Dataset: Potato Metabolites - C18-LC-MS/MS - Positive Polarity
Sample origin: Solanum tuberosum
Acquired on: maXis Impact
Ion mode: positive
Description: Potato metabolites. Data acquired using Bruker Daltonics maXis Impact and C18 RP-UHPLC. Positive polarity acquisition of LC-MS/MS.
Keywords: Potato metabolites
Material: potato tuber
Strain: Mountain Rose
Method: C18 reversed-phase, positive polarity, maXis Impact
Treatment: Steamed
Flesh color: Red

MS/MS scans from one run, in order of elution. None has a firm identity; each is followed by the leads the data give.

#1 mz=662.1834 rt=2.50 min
large (30-100%): 163.0384 [C9H7O3+] 179.0478 233.0581 308.0913 | medium (5-30%): 83.0532 116.0397 117.0335 [C8H5O+] 130.0455 162.0210 165.0921 [C10H13O2+] 181.0427 [C8H9N2OS+] 187.0566 205.0850 [C12H13O3+] 215.0483 234.0671 [C14H8N3O+] 235.0506 245.0600 291.0605 309.0893 337.0921 355.0984 395.0626
Call: Ion C26H36N3O15S+, likely [M+H]+ of C26H35N3O15S; structure open. Likely class: Carboxylic acids and derivatives. Confidence 0.87.

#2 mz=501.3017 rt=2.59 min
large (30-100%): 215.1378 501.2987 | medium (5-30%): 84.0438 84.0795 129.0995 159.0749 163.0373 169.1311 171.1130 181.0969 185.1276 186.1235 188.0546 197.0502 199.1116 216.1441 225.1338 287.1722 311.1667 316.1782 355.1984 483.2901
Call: Neutral losses: H2O to 483.2901. Small ions: 84.0438 C4H6NO+. Formula: undetermined. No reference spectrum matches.

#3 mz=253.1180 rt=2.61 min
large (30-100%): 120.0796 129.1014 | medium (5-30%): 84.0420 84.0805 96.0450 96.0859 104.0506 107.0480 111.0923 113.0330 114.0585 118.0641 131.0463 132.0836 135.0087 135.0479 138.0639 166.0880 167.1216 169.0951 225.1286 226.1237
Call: Tentative composition C12H17N2O4+. A better scan would help confirm this.

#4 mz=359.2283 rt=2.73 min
large (30-100%): 86.0965 [C5H12N+] 130.0497 [C5H8NO3+] 147.0777 | medium (5-30%): 84.0425 89.0414 101.0716 [C4H9N2O+] 101.0923 111.0922 [C6H11N2+] 120.0822 129.1024 131.0519 137.0260 185.1656 [C10H21N2O+] 199.1321 [C11H19O3+] 208.1029 213.1510 [C15H19N+•] 220.1183 [C9H18NO5+] 235.0384 242.1049 260.1605 [C11H22N3O4+ loss of C5H9NO] 280.1575 331.1974 [C14H27N4O5+ loss of C2H4]
Call: Ion C16H31N4O5+, likely [M+H]+ of C16H30N4O5; structure open. Likely class: Polypeptides. A better scan would help confirm this. Confidence 0.93.
Possible structures for C16H30N4O5 [M+H]+ (probability): Val-Leu-Gln, CC(C)CC(NC(=O)C(N)C(C)C)C(=O)NC(CCC(N)=O)C(=O)O (0.27); Val-Ile-Gln, CCC(C)C(NC(=O)C(N)C(C)C)C(=O)NC(CCC(N)=O)C(=O)O (0.10); other (0.63)

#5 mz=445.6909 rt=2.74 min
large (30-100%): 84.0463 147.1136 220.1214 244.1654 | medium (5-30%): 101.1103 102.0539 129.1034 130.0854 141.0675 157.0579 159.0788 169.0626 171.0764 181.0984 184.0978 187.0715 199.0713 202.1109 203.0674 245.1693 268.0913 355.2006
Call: Small ions: 102.0539 C4H8NO2+. Formula: undetermined. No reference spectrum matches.

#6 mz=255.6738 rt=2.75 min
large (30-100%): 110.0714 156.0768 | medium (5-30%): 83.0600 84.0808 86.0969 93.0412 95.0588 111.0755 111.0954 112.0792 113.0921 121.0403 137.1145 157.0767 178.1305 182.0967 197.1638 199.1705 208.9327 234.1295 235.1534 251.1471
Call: Formula: undetermined. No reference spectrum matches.

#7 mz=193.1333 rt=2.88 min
large (30-100%): 105.0341 [C7H5O+ loss of C4H12N2] | medium (5-30%): 77.0359 84.0802 [C5H10N+] 88.0777 91.0527 106.0388 107.0369 108.0452 [C6H6NO+ loss of C5H11N] 108.0825 110.0719 116.9733 122.0531 122.0772 127.9617 128.0450 130.0984 132.0470 132.0813 [C9H10N+ loss of C2H7NO] 137.0580 149.0176 176.1093 177.1145
Call: Ion C11H17N2O+, likely [M+H]+ of C11H16N2O; structure open. Confidence 0.84.
Possible structures for C11H16N2O [M+H]+ (probability): Aminobutyl benzamide, NCCCCNC(=O)c1ccccc1 (0.13); other (0.87)

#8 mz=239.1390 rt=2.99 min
large (30-100%): 151.0395 [C8H7O3+ loss of C4H12N2] | medium (5-30%): 61.9319 91.0546 [C7H7+] 95.0478 101.0083 104.1357 107.0842 110.0364 120.0771 123.0452 [C7H7O2+] 136.0757 [C8H10NO+] 140.0168 141.0575 [C10H7N+•] 142.9542 142.9970 152.0413 153.0544 [C8H9O3+ loss of C4H10N2] 176.1312 177.9036 184.9523 204.0385 222.1127 [C12H16NO3+ loss of NH3]
Call: Ion C12H19N2O3+, likely [M+H]+ of C12H18N2O3; structure open. Confidence 0.77.
Possible structures for C12H18N2O3 [M+H]+ (probability): N-(4-aminobutyl)-3-hydroxy-4-methoxybenzamide, COc1ccc(C(=O)NCCCCN)cc1O (0.13); COc1cc(C(=O)NCCCCN)ccc1O (in silico) (0.11); N-(3-aminobutyl)-3-hydroxy-4-methoxybenzamide, COc1ccc(C(=O)NCCC(C)N)cc1O (0.03); other (0.73)

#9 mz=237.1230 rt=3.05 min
large (30-100%): 120.0801 | medium (5-30%): 84.0856 103.0556 104.0565 105.0691 [C8H9+] 110.0712 112.0886 115.0735 119.0519 121.0402 [C6H5N2O+] 121.0844 123.0193 [C5H3N2O2+] 131.0474 131.0838 132.0492 135.9296 136.0774 150.0704 155.0186 158.1311 159.1002 175.1192
Call: Ion C12H17N2O3+, likely [M+H]+ of C12H16N2O3; structure open. A better scan would help confirm this. Confidence 0.84.
Possible structures for C12H16N2O3 [M+H]+ (probability): beta-Ala-Phe, NCCC(=O)NC(Cc1ccccc1)C(=O)O (0.19); Ala-phe, CC(N)C(=O)NC(Cc1ccccc1)C(=O)O (0.06); 2-(ethylcarbamoylamino)-3-phenylpropanoic acid, CCNC(=O)NC(Cc1ccccc1)C(=O)O (0.03); other (0.72)

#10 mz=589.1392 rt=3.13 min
large (30-100%): 97.0279 [C5H5O2+] 112.0497 [C4H6N3O+] 152.0564 | medium (5-30%): 113.0527 135.0331 153.0542 181.0495 195.0005 208.0713 226.0828 309.0402 478.0965 479.1116 589.1315 | small (0-5%): 110.0334 141.0469 154.1807 163.0397 193.0432 311.0613 327.0461 480.1076
Call: Tentatively Nc1ccn(C2OC(COP(=O)(O)OC3C(CO)OC(n4cnc5c(=O)[nH]c(N)nc54)C3O)C(O)C2O)c(=O)n1 or a related isomer (C19H25N8O12P, [M+H]+). Confidence 0.52.
Possible structures for C19H25N8O12P [M+H]+ (probability): Nc1ccn(C2OC(COP(=O)(O)OC3C(CO)OC(n4cnc5c(=O)[nH]c(N)nc54)C3O)C(O)C2O)c(=O)n1 (0.14); N=c1ccn(C2OC(CO)C(O)C2OP(=O)(O)OCC2OC(n3cnc4c(O)nc(=N)[nH]c43)C(O)C2O)c(O)n1 (0.12); Nc1ccn(C2OC(CO)C(OP(=O)(O)OCC3OC(n4cnc5c(=O)[nH]c(N)nc54)C(O)C3O)C2O)c(=O)n1 (0.06); other (0.68)

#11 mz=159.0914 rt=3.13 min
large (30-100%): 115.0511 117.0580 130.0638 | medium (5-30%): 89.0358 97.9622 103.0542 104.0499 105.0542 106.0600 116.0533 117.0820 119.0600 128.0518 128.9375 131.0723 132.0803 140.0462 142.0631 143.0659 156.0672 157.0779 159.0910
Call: Tentative composition C10H11N2+. The call may need more than this one scan.

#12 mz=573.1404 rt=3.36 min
large (30-100%): 136.0604 [C4H10NO4+] 462.0985 | medium (5-30%): 97.0275 [C5H5O2+] 98.0312 112.0523 137.0650 181.0482 188.0671 213.0159 226.0803 236.0715 250.0892 268.1051 295.0942 463.1069 [C13H20N8O9P+] 464.1122 | small (0-5%): 178.0613 205.1039 251.0896 309.0294 327.0491 348.0710
Call: Tentatively Nc1ccn(C2OC(CO)C(O)C2OP(=O)(O)OCC2OC(n3cnc4c(N)ncnc43)C(O)C2O)c(=O)n1 or a related isomer (C19H25N8O11P, [M+H]+). Likely class: Pyrimidine nucleotides. Confidence 0.52.
Possible structures for C19H25N8O11P [M+H]+ (probability): Nc1ccn(C2OC(COP(=O)(O)OC3C(CO)OC(n4cnc5c(N)ncnc54)C3O)C(O)C2O)c(=O)n1 (0.17); Nc1ccn(C2OC(COP(=O)(O)OC3C(O)C(CO)OC3n3cnc4c(N)ncnc43)C(O)C2O)c(=O)n1 (0.15); Nc1ccn(C2OC(CO)C(O)C2OP(=O)(O)OCC2OC(n3cnc4c(N)ncnc43)C(O)C2O)c(=O)n1 (0.13); CpA, Nc1ccn(C2OC(CO)C(OP(=O)(O)OCC3OC(n4cnc5c(N)ncnc54)C(O)C3O)C2O)c(=O)n1 (0.05); other (0.50)

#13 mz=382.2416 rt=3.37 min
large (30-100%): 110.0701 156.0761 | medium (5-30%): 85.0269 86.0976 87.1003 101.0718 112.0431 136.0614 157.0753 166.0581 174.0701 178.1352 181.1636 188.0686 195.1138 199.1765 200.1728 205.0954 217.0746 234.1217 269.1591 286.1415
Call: Small ions: 156.0761 C6H10N3O2+, 101.0718 C4H9N2O+. Formula: undetermined. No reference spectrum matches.

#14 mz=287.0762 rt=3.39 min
large (30-100%): 112.0502 [C4H6N3O+] 136.0615 | medium (5-30%): 95.0242 [C4H3N2O+] 97.0281 [C5H5O2+] 113.0533 137.0628 | small (0-5%): 84.0857 95.0411 116.0705 [C5H10NO2+] 119.0339 170.0650 188.0717 250.0961
Call: Tentative composition C11H12N4NaO4+. This ion alone may not settle the call. Confidence 0.69.

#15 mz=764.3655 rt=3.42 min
large (30-100%): 129.1010 401.1979 472.2383 561.2856 562.2849 622.0302 764.3644 [precursor] | medium (5-30%): 97.0276 [C5H5O2+] 126.0574 144.0690 [C9H8N2+•] 188.0745 195.1092 [C5H15N4O4+] 258.1422 [C6H20N5O6+] 289.1843 308.0969 327.0433 329.1732 366.0431 383.1856 418.2366 721.9620 746.3537 [C31H52N7O14+ loss of H2O]
Call: Tentative composition C31H54N7O15+. A better scan would help confirm this. Confidence 0.55.
Possible structures for C31H53N7O15 [M+H]+ (probability): CC(=O)NC1C(O)OC(CO)C(O)C1OC(C)C(=O)NC(C)C(=O)NC(CCC(=O)NC(CCCCN)C(=O)NC(C)C(=O)NC(C)C(=O)O)C(=O)O (0.21); (NAG)(anMUR)-AqK, CC(=O)NC1C(OC2C3COC(O3)C(N)C2OC(C)C(=O)NC(C)C(=O)NC(CCC(=O)NC(CCCCN)C(=O)O)C(N)=O)OC(CO)C(O)C1O (0.04); other (0.75)
